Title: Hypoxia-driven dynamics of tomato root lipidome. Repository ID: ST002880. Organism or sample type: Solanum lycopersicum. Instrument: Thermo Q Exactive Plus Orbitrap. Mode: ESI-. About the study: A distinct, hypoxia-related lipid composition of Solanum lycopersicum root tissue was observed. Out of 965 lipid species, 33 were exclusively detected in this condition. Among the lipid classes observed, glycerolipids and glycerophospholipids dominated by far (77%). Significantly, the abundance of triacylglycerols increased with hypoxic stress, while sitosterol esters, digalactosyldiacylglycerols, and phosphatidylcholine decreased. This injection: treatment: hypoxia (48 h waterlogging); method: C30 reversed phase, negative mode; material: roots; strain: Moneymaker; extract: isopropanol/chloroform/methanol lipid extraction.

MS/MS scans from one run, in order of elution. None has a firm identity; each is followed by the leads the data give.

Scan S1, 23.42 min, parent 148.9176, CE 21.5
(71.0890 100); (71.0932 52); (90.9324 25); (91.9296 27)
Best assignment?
Reads as inorganic or metal-containing ion. This scan alone may not settle the call. The spectrum may be mixed.

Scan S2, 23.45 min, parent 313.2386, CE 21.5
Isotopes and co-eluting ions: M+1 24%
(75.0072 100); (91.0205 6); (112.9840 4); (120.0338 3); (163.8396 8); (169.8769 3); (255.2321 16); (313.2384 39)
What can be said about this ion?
Ion C18H33O4-, likely [M-H]- of C18H34O4; structure open. Some main peaks are unassigned, so the spectrum may be mixed.

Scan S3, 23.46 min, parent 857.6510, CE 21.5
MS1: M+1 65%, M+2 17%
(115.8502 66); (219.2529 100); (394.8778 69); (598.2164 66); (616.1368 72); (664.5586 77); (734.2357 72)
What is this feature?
Ion formula probably C52H89O9-. This scan alone may not settle the call. Some main peaks are unassigned, so the spectrum may be mixed.

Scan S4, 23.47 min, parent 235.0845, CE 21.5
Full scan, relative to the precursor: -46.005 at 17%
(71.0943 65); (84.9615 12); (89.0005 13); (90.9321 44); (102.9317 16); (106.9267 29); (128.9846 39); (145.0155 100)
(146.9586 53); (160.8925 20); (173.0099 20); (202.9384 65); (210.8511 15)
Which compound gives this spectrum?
Reads as inorganic or metal-containing ion. This scan alone may not settle the call.

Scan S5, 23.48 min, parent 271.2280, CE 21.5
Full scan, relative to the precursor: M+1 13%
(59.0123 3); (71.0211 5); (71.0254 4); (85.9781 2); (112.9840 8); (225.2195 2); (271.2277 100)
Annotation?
Ion formula probably C16H31O3-. This scan alone may not settle the call.

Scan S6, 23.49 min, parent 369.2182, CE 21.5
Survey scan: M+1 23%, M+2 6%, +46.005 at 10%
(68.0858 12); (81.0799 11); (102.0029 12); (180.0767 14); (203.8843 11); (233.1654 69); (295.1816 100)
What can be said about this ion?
Ion formula probably C22H29N2O3-. This scan alone may not settle the call.
Fragment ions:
  m/z 233.1654 C14H21N2O-
  m/z 295.1816 C19H23N2O-

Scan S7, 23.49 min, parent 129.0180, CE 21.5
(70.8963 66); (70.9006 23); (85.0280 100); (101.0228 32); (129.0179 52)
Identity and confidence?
Reads as inorganic or metal-containing ion. This scan alone may not settle the call. The spectrum may be mixed.

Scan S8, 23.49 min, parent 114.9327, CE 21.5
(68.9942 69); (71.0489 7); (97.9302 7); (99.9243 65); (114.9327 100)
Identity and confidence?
Reads as inorganic or metal-containing ion. This scan alone may not settle the call. The spectrum may be mixed.
